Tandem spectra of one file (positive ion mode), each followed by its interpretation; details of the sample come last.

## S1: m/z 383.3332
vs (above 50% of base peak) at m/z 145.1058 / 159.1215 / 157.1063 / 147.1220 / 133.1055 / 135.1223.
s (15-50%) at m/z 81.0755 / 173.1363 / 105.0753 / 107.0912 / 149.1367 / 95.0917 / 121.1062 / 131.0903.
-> Ion formula C27H43O+; adduct and structure open. Much of the strong signal is not assigned to this ion. It comes off at 401 s.

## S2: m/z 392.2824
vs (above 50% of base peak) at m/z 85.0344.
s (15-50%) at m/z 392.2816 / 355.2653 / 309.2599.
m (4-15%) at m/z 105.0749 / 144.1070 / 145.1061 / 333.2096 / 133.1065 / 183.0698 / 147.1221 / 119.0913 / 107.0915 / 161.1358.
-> Ion formula probably C23H38NO4+. A better scan would help confirm this. Much of the strong signal is not assigned to this ion. It comes off at 360 s.

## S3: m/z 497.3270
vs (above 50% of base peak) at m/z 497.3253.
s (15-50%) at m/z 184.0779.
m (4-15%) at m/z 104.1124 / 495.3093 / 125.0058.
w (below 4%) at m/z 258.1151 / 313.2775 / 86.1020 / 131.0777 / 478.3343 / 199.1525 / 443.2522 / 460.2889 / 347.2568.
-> Ion formula probably C29H46NaO5+. A better scan would help confirm this. It comes off at 415 s.

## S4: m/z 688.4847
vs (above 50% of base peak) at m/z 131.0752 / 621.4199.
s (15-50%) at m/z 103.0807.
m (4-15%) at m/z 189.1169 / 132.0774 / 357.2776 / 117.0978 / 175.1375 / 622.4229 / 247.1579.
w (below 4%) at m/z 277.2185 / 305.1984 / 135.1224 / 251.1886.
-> Ion formula probably C33H70NO13+. A better scan would help confirm this. (p = 0.88). It comes off at 365 s.
Fragment ions: m/z 621.4199 C32H61O11+ (CH9NO2 lost)

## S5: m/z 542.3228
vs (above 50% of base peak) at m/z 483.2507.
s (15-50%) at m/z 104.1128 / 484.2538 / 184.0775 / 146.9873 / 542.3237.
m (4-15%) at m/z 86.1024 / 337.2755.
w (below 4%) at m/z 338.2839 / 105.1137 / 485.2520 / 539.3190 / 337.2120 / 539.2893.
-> Ion formula probably C26H50NNaO7P+. Class: Glycerophospholipids. (p = 0.70). It comes off at 386 s.
Fragment ions: m/z 542.3237 C26H50NNaO7P+ precursor; m/z 483.2507 C23H41NaO7P+ (C3H9N lost); m/z 184.0775 C12H10NO+

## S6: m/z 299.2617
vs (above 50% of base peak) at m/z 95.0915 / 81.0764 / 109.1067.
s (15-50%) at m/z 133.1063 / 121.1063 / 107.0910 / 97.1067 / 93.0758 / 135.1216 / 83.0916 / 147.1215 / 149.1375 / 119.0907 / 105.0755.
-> Ion formula C18H35O3+; adduct and structure open. Another ion of the same compound would help confirm this. Much of the strong signal is not assigned to this ion. It comes off at 405 s.

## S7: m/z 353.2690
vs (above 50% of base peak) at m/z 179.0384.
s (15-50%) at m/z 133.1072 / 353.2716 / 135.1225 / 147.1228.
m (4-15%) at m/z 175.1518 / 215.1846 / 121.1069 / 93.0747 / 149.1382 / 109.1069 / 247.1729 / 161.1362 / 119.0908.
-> Ion formula probably C21H37O4+. A better scan would help confirm this. Much of the strong signal is not assigned to this ion. It comes off at 383 s.

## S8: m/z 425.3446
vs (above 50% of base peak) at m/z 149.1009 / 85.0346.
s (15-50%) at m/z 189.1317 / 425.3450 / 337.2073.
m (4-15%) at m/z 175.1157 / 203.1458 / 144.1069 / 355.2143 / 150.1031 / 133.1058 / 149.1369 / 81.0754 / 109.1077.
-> Ion formula probably C29H45O2+. Much of the strong signal is not assigned to this ion. It comes off at 403 s.

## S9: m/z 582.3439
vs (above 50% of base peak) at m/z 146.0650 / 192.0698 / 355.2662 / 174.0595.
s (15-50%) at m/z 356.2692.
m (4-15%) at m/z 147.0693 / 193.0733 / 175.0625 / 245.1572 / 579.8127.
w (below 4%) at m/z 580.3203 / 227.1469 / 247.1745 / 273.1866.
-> Ion formula C34H48NO7+; adduct and structure open. A better scan would help confirm this. It comes off at 374 s.

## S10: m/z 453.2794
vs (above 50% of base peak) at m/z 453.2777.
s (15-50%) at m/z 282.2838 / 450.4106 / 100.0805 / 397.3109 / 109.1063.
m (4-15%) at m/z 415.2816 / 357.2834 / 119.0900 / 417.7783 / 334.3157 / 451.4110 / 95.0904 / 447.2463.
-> Unassigned. It comes off at 381 s.

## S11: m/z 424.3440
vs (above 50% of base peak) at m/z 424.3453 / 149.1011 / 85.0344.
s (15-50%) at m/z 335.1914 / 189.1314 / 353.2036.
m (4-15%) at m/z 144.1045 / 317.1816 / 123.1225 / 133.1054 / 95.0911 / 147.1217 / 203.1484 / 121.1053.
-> Ion formula probably C25H46NO4+. A better scan would help confirm this. Much of the strong signal is not assigned to this ion. It comes off at 400 s.

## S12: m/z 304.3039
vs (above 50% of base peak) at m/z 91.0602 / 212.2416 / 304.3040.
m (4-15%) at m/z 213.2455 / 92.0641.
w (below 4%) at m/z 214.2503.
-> Ion formula probably C21H38N+. A better scan would help confirm this. Much of the strong signal is not assigned to this ion. It comes off at 387 s.

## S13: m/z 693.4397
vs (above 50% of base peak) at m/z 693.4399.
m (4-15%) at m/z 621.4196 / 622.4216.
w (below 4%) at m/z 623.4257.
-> Ion C33H66NaO13+, likely [M+Na]+ of C33H66O13; structure open. Another ion of the same compound would help confirm this. (p = 0.79). It comes off at 362 s.

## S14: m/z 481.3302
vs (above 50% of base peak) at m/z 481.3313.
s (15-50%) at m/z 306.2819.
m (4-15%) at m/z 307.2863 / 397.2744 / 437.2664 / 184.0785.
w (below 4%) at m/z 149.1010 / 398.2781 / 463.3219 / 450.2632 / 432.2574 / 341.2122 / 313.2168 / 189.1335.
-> Tentative formulas, best first: C26H45N2O6+, score 0.61. The first would be C26H44N2O6 as [M+H]+. Under C26H45N2O6+: assigned ions: 463.3219 C26H43N2O5+, 437.2664 C23H37N2O6+, 341.2122 C17H29N2O5+, 313.2168 C16H29N2O4+, 306.2819 C20H36NO+, 184.0785 C12H10NO+. It comes off at 374 s.

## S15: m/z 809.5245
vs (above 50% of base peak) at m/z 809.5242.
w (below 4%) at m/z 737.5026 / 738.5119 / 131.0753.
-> Ion C39H78NaO15+, likely [M+Na]+ of C39H78O15; structure open. Another ion of the same compound would help confirm this. (p = 0.71). It comes off at 397 s.

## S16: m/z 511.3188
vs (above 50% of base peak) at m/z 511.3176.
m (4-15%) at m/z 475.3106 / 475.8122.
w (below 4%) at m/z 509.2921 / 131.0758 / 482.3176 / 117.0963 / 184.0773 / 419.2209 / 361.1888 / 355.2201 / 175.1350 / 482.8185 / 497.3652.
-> Ion formula C26H49NaO6P+; adduct and structure open. Another ion of the same compound would help confirm this. It comes off at 411 s.

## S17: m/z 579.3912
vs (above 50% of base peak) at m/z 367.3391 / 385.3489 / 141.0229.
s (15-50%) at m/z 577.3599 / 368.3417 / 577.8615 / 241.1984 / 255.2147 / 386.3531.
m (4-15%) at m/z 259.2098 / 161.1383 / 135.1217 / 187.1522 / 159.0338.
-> Ion formula C33H55O8+; adduct and structure open. It comes off at 411 s.

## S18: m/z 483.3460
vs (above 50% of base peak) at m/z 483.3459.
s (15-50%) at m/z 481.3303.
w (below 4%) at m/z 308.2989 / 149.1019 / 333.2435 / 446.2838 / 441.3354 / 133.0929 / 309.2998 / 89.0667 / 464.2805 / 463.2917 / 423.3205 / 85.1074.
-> Tentative formulas, best first: C26H47N2O6+, score 0.19. It comes off at 400 s.

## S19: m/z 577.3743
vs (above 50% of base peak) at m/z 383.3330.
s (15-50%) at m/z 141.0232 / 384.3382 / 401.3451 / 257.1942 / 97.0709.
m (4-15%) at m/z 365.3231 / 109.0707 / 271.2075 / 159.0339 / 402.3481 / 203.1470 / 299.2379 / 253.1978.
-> Ion C33H53O8+, likely [M+H]+ of C33H52O8; structure open. Class: Steroids and steroid derivatives. (p = 0.87). It comes off at 390 s.
Fragment ions: m/z 401.3451 C27H45O2+; m/z 383.3330 C27H43O+; m/z 365.3231 C27H41+; m/z 299.2379 C21H31O+; m/z 271.2075 C19H27O+; m/z 253.1978 C19H25+

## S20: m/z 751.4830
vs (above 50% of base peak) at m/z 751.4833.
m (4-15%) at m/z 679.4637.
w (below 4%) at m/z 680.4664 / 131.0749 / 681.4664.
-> Ion formula probably C36H72NaO14+. Another ion of the same compound would help confirm this. (p = 0.77). It comes off at 378 s.

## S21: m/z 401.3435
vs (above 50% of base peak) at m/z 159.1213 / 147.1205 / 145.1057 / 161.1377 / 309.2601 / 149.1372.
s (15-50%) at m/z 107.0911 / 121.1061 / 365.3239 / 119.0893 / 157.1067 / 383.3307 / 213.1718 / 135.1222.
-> Ion formula C27H45O2+; adduct and structure open. Much of the strong signal is not assigned to this ion. It comes off at 402 s.

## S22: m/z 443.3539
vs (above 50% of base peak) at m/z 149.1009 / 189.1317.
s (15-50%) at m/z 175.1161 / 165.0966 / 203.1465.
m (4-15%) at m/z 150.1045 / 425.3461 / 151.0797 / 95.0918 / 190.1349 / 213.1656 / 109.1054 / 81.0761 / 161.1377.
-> Ion formula probably C29H47O3+. A better scan would help confirm this. Much of the strong signal is not assigned to this ion. It comes off at 402 s.

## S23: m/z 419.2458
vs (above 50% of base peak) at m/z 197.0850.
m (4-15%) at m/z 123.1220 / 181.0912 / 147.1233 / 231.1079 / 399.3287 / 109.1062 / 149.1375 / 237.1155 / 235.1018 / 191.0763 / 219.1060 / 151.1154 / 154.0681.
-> Ion formula probably C24H35O6+. A better scan would help confirm this. Much of the strong signal is not assigned to this ion. It comes off at 417 s.

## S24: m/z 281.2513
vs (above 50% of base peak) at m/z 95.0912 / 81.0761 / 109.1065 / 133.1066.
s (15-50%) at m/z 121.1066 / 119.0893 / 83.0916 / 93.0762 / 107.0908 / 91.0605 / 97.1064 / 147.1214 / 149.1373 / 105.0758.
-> Ion formula C18H33O2+; adduct and structure open. Much of the strong signal is not assigned to this ion. It comes off at 406 s.

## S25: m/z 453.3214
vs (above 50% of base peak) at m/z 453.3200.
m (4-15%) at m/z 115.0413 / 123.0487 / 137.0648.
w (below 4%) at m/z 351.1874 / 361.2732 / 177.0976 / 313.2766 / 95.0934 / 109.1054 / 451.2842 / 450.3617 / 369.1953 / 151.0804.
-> Ion formula probably C24H46NaO6+. A better scan would help confirm this. It comes off at 413 s.

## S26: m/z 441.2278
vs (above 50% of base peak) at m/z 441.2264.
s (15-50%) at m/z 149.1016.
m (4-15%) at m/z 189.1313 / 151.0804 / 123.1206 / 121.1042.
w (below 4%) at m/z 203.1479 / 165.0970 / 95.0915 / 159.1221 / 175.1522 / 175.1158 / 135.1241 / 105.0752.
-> Ion formula C24H34NaO6+; adduct and structure open. A better scan would help confirm this. It comes off at 416 s.

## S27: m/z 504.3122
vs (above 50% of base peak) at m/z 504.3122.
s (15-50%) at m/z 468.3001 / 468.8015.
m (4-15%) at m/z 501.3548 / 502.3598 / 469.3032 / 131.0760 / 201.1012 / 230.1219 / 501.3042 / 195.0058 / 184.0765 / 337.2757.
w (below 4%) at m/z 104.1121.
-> Ion formula probably C25H47NO7P+. Possibly formed in the source. It comes off at 394 s.

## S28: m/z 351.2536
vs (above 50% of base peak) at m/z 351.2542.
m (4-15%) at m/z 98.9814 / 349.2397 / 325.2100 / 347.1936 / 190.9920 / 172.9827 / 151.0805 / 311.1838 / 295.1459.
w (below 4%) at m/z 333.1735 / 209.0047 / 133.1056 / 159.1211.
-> Ion formula probably C19H36NaO4+. Another ion of the same compound would help confirm this. It comes off at 392 s.

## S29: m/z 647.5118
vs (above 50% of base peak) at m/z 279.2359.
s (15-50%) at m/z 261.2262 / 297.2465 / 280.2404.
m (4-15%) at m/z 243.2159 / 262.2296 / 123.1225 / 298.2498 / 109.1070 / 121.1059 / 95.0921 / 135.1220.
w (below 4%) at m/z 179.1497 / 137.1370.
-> Ion formula probably C36H71O9+. (p = 0.57). It comes off at 376 s.
Fragment ions: m/z 297.2465 C18H33O3+; m/z 279.2359 C18H31O2+

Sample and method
Organism or sample type: Mus musculus
MS platform: impact
Preparation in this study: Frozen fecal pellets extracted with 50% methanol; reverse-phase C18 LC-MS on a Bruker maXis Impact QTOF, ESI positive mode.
Method: LC-MS C18 positive ESI, maXis Impact
Material: feces
Treatment: uninfected control
Latitude and longitude as deposited: 32.84 N, 117.26 W
Time: day 21 post-infection
Health: healthy
Extract: 50% methanol
Infection phase: post
Keywords: Chagas, fecal, Trypanosoma cruzi
